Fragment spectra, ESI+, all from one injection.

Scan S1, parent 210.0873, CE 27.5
strong (>30%): 151.039 [C8H7O3+ (CH5N3 lost)]
medium (5-30%): 60.057
weak (<5%): 210.087 [C9H12N3O3+ precursor]
Best ion formula, uncertain: C9H12N3O3+. Estimated probability 0.88.
Candidates for C9H11N3O3 [M+H]+, with the chance of each: N-(diaminomethylidene)-4-hydroxy-3-methoxybenzamide, COc1cc(C(=O)N=C(N)N)ccc1O: 19%; NC1=NC2(C(=O)O)CC=CCC2C(=O)N1: 3%; none of these: 78%

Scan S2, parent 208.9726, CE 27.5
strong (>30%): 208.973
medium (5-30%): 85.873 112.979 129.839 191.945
Likely inorganic or metal-containing ion. Estimated probability 0.65.

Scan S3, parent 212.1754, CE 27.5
strong (>30%): 69.071 [C5H9+] 70.066 [C4H8N+] 112.087 [C5H10N3+] 180.149 [C10H18N3+ (CH4O lost)] 212.176 [C11H22N3O+ precursor]
medium (5-30%): 85.065 [C5H9O+] 138.128 [C9H16N+ (C2H6N2O lost)] 144.113 [C6H14N3O+ (C5H8 lost)]
Likely formula C11H21N3O ([M+H]+, ion C11H22N3O+). Estimated probability 0.73.
Candidates for C11H21N3O [M+H]+, with the chance of each: COCC1(C)CN=C(N)N1C1CCCC1: 14%; none of these: 86%

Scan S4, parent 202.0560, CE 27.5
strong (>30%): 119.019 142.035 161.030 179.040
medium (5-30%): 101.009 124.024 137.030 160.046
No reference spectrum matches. No confident formula. Precursor loses C2H2O to 160.046, C2H4O2 to 142.035.

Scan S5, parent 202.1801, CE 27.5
strong (>30%): 69.071 [C5H9+] 83.086 [C6H11+] 149.133 [C11H17+ (2 H2O + NH3 lost)] 167.143 [C11H19O+ (H2O + NH3 lost)]
medium (5-30%): 55.055 [C4H7+] 57.071 [C4H9+] 67.055 [C5H7+] 71.050 [C4H7O+] 71.086 [C5H11+] 81.071 [C6H9+] 83.050 [C5H7O+] 85.065 [C5H9O+] 86.061 [C4H8NO+] 93.070 [C7H9+] 95.086 [C7H11+] 97.065 [C6H9O+] 97.101 [C7H13+] 100.076 [C5H10NO+] 107.086 [C8H11+ (C3H13NO2 lost)] 109.102 [C8H13+ (C3H11NO2 lost)] 111.081 [C7H11O+ (C4H13NO lost)] 114.092 [C6H12NO+ (C5H12O lost)] 121.102 [C9H13+ (C2H11NO2 lost)] 123.117 [C9H15+ (C2H9NO2 lost)] 125.096 [C8H13O+ (C3H11NO lost)] 125.133 [C9H17+ (C2H7NO2 lost)] 128.107 [C7H14NO+ (C4H10O lost)] 184.170 [C11H22NO+ (H2O lost)] 202.181 [C11H24NO2+ precursor]
Likely formula C11H23NO2 ([M+H]+, ion C11H24NO2+). Estimated probability 0.81.
Candidates for C11H23NO2 [M+H]+, with the chance of each: 11-hydroxyundecanamide, NC(=O)CCCCCCCCCCO: 12%; 3-hydroxyundecanamide, CCCCCCCCC(O)CC(N)=O: 11%; 11-aminoundecanoicacid, NCCCCCCCCCCC(=O)O: 5%; none of these: 72%

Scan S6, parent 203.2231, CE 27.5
strong (>30%): 86.097 [C5H12N+] 112.112 129.139 [C7H17N2+ (C3H10N2 lost)]
medium (5-30%): 58.066 [C3H8N+] 72.082 [C4H10N+] 84.081 [C5H10N+] 132.102 203.223 [C10H27N4+ precursor]
weak (<5%): 157.134
Spermine, NCCCNCCCCNCCCN; C10H26N4, [M+H]+. No standard was run. Estimated probability 0.91.
Candidates for C10H26N4 [M+H]+, with the chance of each: Spermine, NCCCNCCCCNCCCN: 91%; none of these: 9%

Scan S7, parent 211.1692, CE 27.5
strong (>30%): 95.086 [C7H11+] 109.102 [C8H13+] 135.117 [C10H15+ (C3H8O2 lost)]
medium (5-30%): 55.055 [C4H7+] 67.055 [C5H7+] 69.034 [C4H5O+] 69.071 [C5H9+] 81.071 [C6H9+] 83.050 [C5H7O+] 83.086 [C6H11+] 93.070 [C7H9+] 107.086 [C8H11+] 109.065 [C7H9O+] 119.086 121.102 [C9H13+ (C4H10O2 lost)] 123.081 [C8H11O+ (C5H12O lost)] 123.117 [C9H15+ (C4H8O2 lost)] 133.101 [C10H13+ (C3H10O2 lost)] 137.096 [C9H13O+ (C4H10O lost)] 149.133 [C11H17+ (C2H6O2 lost)] 151.112 [C10H15O+ (C3H8O lost)] 151.148 [C11H19+ (C2H4O2 lost)] 175.148 [C13H19+ (2 H2O lost)] 193.159 [C13H21O+ (H2O lost)] 211.170 [C13H23O2+ precursor]
weak (<5%): 85.066 [C5H9O+] 99.081 [C6H11O+] 105.070 [C8H9+] 111.081 [C7H11O+] 153.127 [C10H17O+ (C3H6O lost)]
Likely formula C13H22O2 ([M+H]+, ion C13H23O2+). Estimated probability 0.83.

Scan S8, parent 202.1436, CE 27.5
strong (>30%): 121.101 [C9H13+ (CH7NO3 lost)] 138.128 [C9H16N+ (CH2O2 + H2O lost)] 139.112 [C9H15O+ (CH5NO2 lost)] 184.133 [C10H18NO2+ (H2O lost)]
medium (5-30%): 55.055 [C4H7+] 67.055 [C5H7+] 69.071 [C5H9+] 79.055 [C6H7+] 81.071 [C6H9+] 83.050 [C5H7O+] 93.070 [C7H9+] 95.086 [C7H11+] 97.065 [C6H9O+] 97.102 [C7H13+] 100.076 [C5H10NO+] 107.086 [C8H11+ (C2H9NO3 lost)] 111.117 [C8H15+ (C2H5NO3 lost)] 149.096 [C10H13O+ (2 H2O + NH3 lost)] 156.138 [C9H18NO+ (CH2O2 lost)] 166.123 [C10H16NO+ (2 H2O lost)]
weak (<5%): 86.061 [C4H8NO+] 131.085 [C10H11+ (H9NO3 lost)]
[M+H]+ of C10H19NO3; best candidate, uncertain: 10-amino-10-oxodecanoic acid, NC(=O)CCCCCCCCC(=O)O. Estimated probability 0.61.
Candidates for C10H19NO3 [M+H]+, with the chance of each: 10-amino-10-oxodecanoic acid, NC(=O)CCCCCCCCC(=O)O: 61%; 8-amino-3,6-dimethyl-8-oxooctanoic acid, CC(CCC(C)CC(=O)O)CC(N)=O: 8%; none of these: 31%

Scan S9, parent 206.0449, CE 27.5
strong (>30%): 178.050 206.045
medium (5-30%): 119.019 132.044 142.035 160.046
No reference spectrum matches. Formula candidates: C10H8NO4+, score 0.84. Top candidate: [M+H]+ of C10H7NO4. If C10H8NO4+: fragment formulas: 178.050 C9H8NO3+, 132.044 C8H6NO+. Precursor loses CO to 178.050.

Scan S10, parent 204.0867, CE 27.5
strong (>30%): 56.050 [C3H6N+] 98.061 [C5H8NO+] 100.040 [C4H6NO2+] 102.055 [C4H8NO2+] 114.055 [C5H8NO2+ (C3H6O3 lost)] 144.066 [C6H10NO3+ (C2H4O2 lost)] 160.060 [C6H10NO4+ (C2H4O lost)]
medium (5-30%): 70.066 [C4H8N+] 72.045 [C3H6NO+] 74.061 [C3H8NO+] 82.030 [C4H4NO+] 82.066 [C5H8N+] 84.045 [C4H6NO+] 85.029 [C4H5O2+] 86.061 [C4H8NO+] 86.097 [C5H12N+] 87.100 133.106 140.071 [C7H10NO2+ (CH2O2 + H2O lost)] 140.082 158.081 [C7H12NO3+ (CH2O2 lost)] 163.018 172.108 181.029 204.087 [C8H14NO5+ precursor]
[M+H]+ of C8H13NO5; best candidate, uncertain: 3-hydroxy-2-(3-oxobutanoylamino)butanoic acid, CC(=O)CC(=O)NC(C(=O)O)C(C)O. Estimated probability 0.63.
Candidates for C8H13NO5 [M+H]+, with the chance of each: 3-hydroxy-2-(3-oxobutanoylamino)butanoic acid, CC(=O)CC(=O)NC(C(=O)O)C(C)O: 63%; 2-(diacetylamino)-3-hydroxybutanoic acid, CC(=O)N(C(C)=O)C(C(=O)O)C(C)O: 8%; none of these: 29%

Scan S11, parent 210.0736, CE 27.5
strong (>30%): 210.074 [C8H13NNaO4+ precursor]
medium (5-30%): 120.081 150.052 [C6H9NNaO2+ (C2H4O2 lost)] 151.039 [C8H7O3+ (H6NNaO lost)] 163.977
weak (<5%): 60.056 70.066 [C4H8N+] 71.945 84.081 [C5H10N+] 85.029 [C4H5O2+] 124.038 132.959 140.070 [C7H10NO2+ (CH3NaO2 lost)] 145.967 150.969 164.107 168.958 175.119 178.048 [C7H9NNaO3+ (CH4O lost)] 181.989 186.968 186.991 191.972 192.065
Best ion formula, uncertain: C8H13NNaO4+. Estimated probability 0.63.

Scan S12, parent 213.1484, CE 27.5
strong (>30%): 67.055 [C5H7+] 79.055 [C6H7+] 81.071 [C6H9+] 93.070 [C7H9+] 107.086 [C8H11+] 149.133 [C11H17+ (CH2O2 + H2O lost)]
medium (5-30%): 55.055 [C4H7+] 57.034 [C3H5O+] 69.071 [C5H9+] 71.050 [C4H7O+] 83.050 [C5H7O+] 83.086 [C6H11+] 91.055 [C7H7+] 95.050 [C6H7O+] 95.086 [C7H11+] 97.065 [C6H9O+] 105.070 [C8H9+] 111.081 [C7H11O+] 117.070 [C9H9+ (C3H12O3 lost)] 121.101 [C9H13+ (C3H8O3 lost)] 123.117 [C9H15+ (C3H6O3 lost)] 131.086 [C10H11+ (C2H10O3 lost)] 133.101 [C10H13+ (C2H8O3 lost)] 135.117 [C10H15+ (C2H6O3 lost)] 159.117 [C12H15+ (3 H2O lost)] 195.138 [C12H19O2+ (H2O lost)]
weak (<5%): 85.065 [C5H9O+] 109.101 [C8H13+] 177.127 [C12H17O+ (2 H2O lost)]
[M+H-H2O]+ of C12H22O4; probably Dodecanedioic acid, O=C(O)CCCCCCCCCCC(=O)O or a near isomer. Estimated probability 0.70.
Candidates for C12H22O4 [M+H-H2O]+, with the chance of each: Dodecanedioic acid, O=C(O)CCCCCCCCCCC(=O)O: 70%; none of these: 30%

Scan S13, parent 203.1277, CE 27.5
strong (>30%): 55.055 [C4H7+] 83.086 [C6H11+] 97.102 [C7H13+] 107.086 [C8H11+ (C2H8O4 lost)] 125.096 [C8H13O+ (C2H6O3 lost)]
medium (5-30%): 67.055 [C5H7+] 69.034 [C4H5O+] 69.071 [C5H9+] 79.055 [C6H7+] 81.071 [C6H9+] 91.055 [C7H7+] 93.071 [C7H9+] 120.965 135.080 [C9H11O+ (CH8O3 lost)] 135.989 153.091 [C9H13O2+ (CH6O2 lost)] 179.979 185.136 203.128 [C10H19O4+ precursor]
weak (<5%): 122.105 157.122 [C9H17O2+ (CH2O2 lost)] 161.968
[M+H]+ of C10H18O4; best candidate, uncertain: COC(=O)CCCCCCCC(=O)O. Estimated probability 0.65.
Candidates for C10H18O4 [M+H]+, with the chance of each: COC(=O)CCCCCCCC(=O)O: 65%; Sebacic acid, O=C(O)CCCCCCCCC(=O)O: 9%; none of these: 26%

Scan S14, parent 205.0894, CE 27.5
strong (>30%): 55.055 [C4H7+] 83.086 [C6H11+]
medium (5-30%): 58.996 [C2H3S+] 86.991 [C3H3OS+] 105.001 [C3H5O2S+] 146.060 188.071
weak (<5%): 163.112
Best ion formula, uncertain: C9H17O3S+. Estimated probability 0.75.
Candidates for C9H16O3S [M+H]+, with the chance of each: 6-hydroxyhexyl 2-sulfanylprop-2-enoate, C=C(S)C(=O)OCCCCCCO: 24%; none of these: 76%

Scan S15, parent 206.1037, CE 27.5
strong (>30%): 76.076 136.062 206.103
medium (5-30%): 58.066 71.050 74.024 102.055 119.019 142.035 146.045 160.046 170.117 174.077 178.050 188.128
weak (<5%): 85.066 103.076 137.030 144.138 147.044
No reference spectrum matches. No confident formula. Low-mass fragments fit 136.062 C5H6N5+, 102.055 C4H8NO2+.

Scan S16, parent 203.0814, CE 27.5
strong (>30%): 86.097 157.076 [C10H9N2+ (CH2O2 lost)] 203.081 [C11H11N2O2+ precursor]
medium (5-30%): 130.065 [C9H8N+ (C2H3NO2 lost)]
weak (<5%): 185.071 [C11H9N2O+ (H2O lost)]
Best ion formula, uncertain: C11H11N2O2+. This spectrum alone may not be enough to confirm it. Estimated probability 0.84.

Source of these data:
Organism listed for the study: Astragalus membranaceus
Mass spectrometer: Q Exactive
Dataset: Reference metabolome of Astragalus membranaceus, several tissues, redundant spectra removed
